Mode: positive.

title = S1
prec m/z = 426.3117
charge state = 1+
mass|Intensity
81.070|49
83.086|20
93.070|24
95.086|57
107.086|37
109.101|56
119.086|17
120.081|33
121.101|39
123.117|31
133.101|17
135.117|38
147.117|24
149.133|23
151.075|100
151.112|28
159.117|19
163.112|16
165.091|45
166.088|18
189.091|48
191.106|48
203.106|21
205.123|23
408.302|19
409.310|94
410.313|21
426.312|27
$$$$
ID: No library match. Tentative formulas, best first: C26H40N3O2+, score 0.85. The first would be C26H39N3O2 as [M+H]+. If C26H40N3O2+: fragment formulas: 151.075 C9H11O2+, 95.086 C7H11+. Precursor loses H2O to 408.302. Retention time: 5.7 min.

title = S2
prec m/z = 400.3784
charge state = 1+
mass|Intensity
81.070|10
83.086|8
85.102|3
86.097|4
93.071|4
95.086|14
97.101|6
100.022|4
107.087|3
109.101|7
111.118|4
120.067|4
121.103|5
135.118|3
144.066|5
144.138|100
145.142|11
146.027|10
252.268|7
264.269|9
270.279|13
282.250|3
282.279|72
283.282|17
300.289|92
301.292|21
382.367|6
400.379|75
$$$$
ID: Ion C24H50NO3+, likely [M+H]+ of C24H49NO3; structure open. (p = 0.80). Retention time: 5.8 min.

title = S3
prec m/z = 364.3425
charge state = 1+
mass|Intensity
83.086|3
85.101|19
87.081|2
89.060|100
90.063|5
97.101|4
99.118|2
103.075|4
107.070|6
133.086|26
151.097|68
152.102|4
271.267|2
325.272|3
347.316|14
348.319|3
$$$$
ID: [M+NH4]+ of C20H42O4; a weak lead is 2-[2-(2-tetradecoxyethoxy)ethoxy]ethanol, CCCCCCCCCCCCCCOCCOCCOCCO or something close to it. Class: Organooxygen compounds. (p = 0.61). Retention time: 5.7 min.
Structure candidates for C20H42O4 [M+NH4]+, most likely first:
  2-[2-(2-tetradecoxyethoxy)ethoxy]ethanol, CCCCCCCCCCCCCCOCCOCCOCCO (0.61)
  not listed (0.39)

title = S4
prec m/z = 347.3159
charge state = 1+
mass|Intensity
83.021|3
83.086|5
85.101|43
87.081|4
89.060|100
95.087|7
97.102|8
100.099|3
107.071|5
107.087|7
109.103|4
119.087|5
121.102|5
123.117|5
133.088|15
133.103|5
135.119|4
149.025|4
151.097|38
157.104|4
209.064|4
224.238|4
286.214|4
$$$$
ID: Likely 2-[2-(2-tetradecoxyethoxy)ethoxy]ethanol, CCCCCCCCCCCCCCOCCOCCOCCO or a close isomer (C20H42O4, [M+H]+). Class: Organooxygen compounds. (p = 0.71). Retention time: 5.7 min.
Structure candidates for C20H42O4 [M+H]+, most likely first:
  2-[2-(2-tetradecoxyethoxy)ethoxy]ethanol, CCCCCCCCCCCCCCOCCOCCOCCO (0.71)
  not listed (0.29)

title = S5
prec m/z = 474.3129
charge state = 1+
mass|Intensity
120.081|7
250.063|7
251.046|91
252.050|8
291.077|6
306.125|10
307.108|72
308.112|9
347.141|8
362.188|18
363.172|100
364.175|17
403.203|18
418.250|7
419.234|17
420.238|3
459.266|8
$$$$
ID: Tentative composition C28H45NO3P+. This scan alone may not settle the call. Much of the strong signal is not assigned to this ion. Retention time: 5.8 min.

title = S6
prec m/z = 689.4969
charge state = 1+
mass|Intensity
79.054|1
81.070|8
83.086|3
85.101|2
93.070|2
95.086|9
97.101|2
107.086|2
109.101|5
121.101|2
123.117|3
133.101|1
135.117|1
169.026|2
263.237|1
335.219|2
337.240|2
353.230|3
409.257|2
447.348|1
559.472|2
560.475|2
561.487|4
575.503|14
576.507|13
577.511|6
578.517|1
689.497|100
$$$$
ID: Tentative composition C39H70NaO8+. This spectrum alone may not be enough to confirm it. (p = 0.53). Retention time: 5.8 min.

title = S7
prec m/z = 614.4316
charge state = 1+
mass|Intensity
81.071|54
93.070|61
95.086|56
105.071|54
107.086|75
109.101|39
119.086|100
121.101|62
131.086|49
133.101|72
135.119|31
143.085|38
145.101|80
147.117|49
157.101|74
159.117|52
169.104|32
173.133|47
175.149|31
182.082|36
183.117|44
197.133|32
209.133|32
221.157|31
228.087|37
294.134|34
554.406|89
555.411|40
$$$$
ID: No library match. No formula scored well. Small ions: 157.101 C12H13+, 145.101 C11H13+, 133.101 C10H13+, 121.101 C9H13+, 119.086 C9H11+, 107.086 C8H11+, 95.086 C7H11+, 93.070 C7H9+. Retention time: 5.7 min.

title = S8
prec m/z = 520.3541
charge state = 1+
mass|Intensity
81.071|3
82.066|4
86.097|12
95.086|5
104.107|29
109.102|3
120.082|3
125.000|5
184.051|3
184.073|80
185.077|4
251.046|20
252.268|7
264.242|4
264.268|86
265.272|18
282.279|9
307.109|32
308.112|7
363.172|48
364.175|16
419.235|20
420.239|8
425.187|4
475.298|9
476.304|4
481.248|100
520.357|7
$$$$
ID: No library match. No formula scored well. Small ions: 104.107 C5H14NO+, 95.086 C7H11+, 86.097 C5H12N+. Commonly read as 104.107 (choline), though other structures fit. Retention time: 5.8 min.

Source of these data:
Organism: Zea mays with Bacillus subtilis
MS platform: Q-Exactive
Preparation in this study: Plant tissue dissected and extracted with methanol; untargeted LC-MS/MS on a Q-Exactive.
Extract: methanol
Material: corn plant tissue
Treatment: Bacillus subtilis inoculation
Study: Corn-Bacillus Interaction V
MassIVE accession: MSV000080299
